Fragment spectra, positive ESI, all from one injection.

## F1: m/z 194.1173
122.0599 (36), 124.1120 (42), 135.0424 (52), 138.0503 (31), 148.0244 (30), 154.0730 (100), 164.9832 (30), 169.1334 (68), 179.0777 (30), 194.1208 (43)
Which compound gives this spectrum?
Neutral losses: C3H9N to 135.0424. Elutes at 1.8 min.

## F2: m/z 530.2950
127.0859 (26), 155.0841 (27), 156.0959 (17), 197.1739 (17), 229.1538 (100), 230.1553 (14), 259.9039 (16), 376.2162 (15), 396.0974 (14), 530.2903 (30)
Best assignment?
Tentative composition C27H40N5O6+. A better scan would help confirm this. Estimated probability 0.71. Elutes at 4.6 min.
Peak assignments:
  530.2903 C27H40N5O6+ (precursor)
  376.2162 C15H30N5O6+
  229.1538 C11H21N2O3+
  197.1739 C10H21N4+
  155.0841 C12H11+
  127.0859 C6H11N2O+
Candidates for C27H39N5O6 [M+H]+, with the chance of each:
  CCC(C)C(NC(=O)C1CCCN1C(=O)C(Cc1ccccc1)NC(=O)C1CCCN1C(=O)CN)C(=O)O, p=31%
  CC(C)CC(NC(=O)C1CCCN1C(=O)C(Cc1ccccc1)NC(=O)C1CCCN1C(=O)CN)C(=O)O, p=13%
  other, p=56%

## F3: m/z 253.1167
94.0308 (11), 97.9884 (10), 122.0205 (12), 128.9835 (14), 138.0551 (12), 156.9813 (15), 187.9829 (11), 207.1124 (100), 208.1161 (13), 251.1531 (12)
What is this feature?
Tentative composition C12H17N2O4+. A better scan would help confirm this. Estimated probability 0.81. Elutes at 6.4 min.
Peak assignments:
  207.1124 C11H15N2O2+ loss of CH2O2
  138.0551 C7H8NO2+
  97.9884 C3NO3+

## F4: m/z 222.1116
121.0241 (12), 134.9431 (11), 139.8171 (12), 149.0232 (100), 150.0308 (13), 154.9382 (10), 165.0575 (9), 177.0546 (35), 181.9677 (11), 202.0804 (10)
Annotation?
Tentative composition C12H16NO3+. Estimated probability 0.64. Elutes at 7.4 min.
Peak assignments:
  177.0546 C10H9O3+ loss of C2H7N
  149.0232 C8H5O3+ loss of C4H11N

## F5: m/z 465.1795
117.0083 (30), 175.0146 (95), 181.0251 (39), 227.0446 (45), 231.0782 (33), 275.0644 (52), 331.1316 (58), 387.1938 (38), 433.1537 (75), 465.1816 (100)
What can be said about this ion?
Neutral losses: CH4O to 433.1537. Formula candidates: C24H25N4O6+ 0.24. Elutes at 8.1 min.

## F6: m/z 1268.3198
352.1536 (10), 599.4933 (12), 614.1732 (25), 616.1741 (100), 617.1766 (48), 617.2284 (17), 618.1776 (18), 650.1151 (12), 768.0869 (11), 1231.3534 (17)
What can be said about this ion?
Tentative composition C62H56Cl2N9O17+. Some main peaks are unassigned, so the spectrum may be mixed. Elutes at 8.4 min.

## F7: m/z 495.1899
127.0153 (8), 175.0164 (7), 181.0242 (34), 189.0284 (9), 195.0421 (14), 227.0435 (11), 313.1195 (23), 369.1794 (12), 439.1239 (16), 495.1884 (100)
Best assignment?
Neutral losses: C4H8 to 439.1239. Elutes at 8.4 min.

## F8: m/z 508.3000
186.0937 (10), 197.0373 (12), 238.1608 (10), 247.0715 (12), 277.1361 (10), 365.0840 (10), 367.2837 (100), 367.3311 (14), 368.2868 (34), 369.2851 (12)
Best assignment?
A weak lead: PE 19:1, C24H46NO8P, [M+H]+. A better scan would help confirm this. Estimated probability 0.63. Elutes at 9.8 min.
Peak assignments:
  367.2837 C22H39O4+
  247.0715 C10H16O5P+
  238.1608 C17H20N+

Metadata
Source given for the study: mixed oral bacterial isolates
MS platform: maXis
Medium: SHI medium with sucrose
Material: biofilm extract
Data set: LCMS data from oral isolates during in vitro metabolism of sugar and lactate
